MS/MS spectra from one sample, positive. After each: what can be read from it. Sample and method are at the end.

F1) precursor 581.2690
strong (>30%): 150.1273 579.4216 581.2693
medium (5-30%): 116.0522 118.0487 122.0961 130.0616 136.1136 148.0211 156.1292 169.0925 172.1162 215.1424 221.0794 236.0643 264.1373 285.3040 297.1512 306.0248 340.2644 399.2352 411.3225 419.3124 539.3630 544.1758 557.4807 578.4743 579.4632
Small ions: 136.1136 C9H14N+, 118.0487 C4H8NO3+. RT 851 s.

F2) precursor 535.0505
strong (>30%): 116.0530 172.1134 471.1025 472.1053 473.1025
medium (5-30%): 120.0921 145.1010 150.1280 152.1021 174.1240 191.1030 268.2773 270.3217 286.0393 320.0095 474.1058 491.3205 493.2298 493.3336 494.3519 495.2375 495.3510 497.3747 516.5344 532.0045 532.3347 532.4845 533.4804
Small ions: 150.1280 C10H16N+. RT 806 s.

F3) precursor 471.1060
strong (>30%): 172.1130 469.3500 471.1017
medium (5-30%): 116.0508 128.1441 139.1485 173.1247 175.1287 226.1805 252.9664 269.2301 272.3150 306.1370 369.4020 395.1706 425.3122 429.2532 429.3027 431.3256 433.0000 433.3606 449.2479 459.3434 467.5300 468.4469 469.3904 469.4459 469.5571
Small ions: 139.1485 C10H19+, 128.1441 C8H18N+. RT 856 s.

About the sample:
Source given for the study: mixed oral bacterial isolates
Acquired on: maXis
Material: biofilm extract
Dataset: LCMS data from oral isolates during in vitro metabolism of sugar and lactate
Tags: oral bacteria
